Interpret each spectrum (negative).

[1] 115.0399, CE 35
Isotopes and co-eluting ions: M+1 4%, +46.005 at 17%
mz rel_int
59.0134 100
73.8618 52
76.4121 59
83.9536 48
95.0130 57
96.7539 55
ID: Likely formula C5H8O3 ([M-H]-, ion C5H7O3-). Much of the strong signal is not assigned to this ion. Retention 17.0 min.

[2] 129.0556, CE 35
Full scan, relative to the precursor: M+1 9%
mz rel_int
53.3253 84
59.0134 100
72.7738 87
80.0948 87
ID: Composition C6H9O3-; not identified further. A better scan would help confirm this. Much of the strong signal is not assigned to this ion. Retention 17.0 min.

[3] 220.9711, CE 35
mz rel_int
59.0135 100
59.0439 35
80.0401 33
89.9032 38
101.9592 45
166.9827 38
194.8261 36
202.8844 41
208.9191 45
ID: Reads as inorganic or metal-containing ion. Estimated probability 0.65. Retention 17.0 min.

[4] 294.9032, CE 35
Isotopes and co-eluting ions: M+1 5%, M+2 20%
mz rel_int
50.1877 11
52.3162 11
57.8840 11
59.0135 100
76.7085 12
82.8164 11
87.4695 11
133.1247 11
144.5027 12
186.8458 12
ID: Probably not a sample metabolite as such: salt cluster ion, C4H6O8ClK2-. A better scan would help confirm this. Estimated probability 0.95. Retention 17.0 min.

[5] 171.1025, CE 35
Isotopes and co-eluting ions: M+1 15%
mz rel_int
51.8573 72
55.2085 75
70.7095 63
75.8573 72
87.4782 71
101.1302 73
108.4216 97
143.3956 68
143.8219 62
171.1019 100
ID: Tentative composition C9H15O3-. A better scan would help confirm this. Much of the strong signal is not assigned to this ion. Retention 17.0 min.

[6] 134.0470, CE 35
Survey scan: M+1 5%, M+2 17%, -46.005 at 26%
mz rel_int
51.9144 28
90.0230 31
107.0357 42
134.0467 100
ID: Tentative composition C5H4N5-. Retention 17.0 min.

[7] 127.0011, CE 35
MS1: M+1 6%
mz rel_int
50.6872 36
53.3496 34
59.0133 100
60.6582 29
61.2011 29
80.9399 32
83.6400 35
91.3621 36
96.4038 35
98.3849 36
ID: Tentative composition C3H4NaO4-. This ion alone may not settle the call. Much of the strong signal is not assigned to this ion. Retention 17.0 min.

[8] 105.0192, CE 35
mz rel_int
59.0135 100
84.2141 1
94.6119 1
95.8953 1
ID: Composition C3H5O4-; not identified further. Estimated probability 1.00. Retention 17.0 min.
Peak assignments: 59.0135 C2H3O2-

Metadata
Species: Vibrio cholerae
MS platform: Thermo Fusion Orbitrap
Material: bacterial cells
Method: hilic neg
Strain: N16961 background
Study: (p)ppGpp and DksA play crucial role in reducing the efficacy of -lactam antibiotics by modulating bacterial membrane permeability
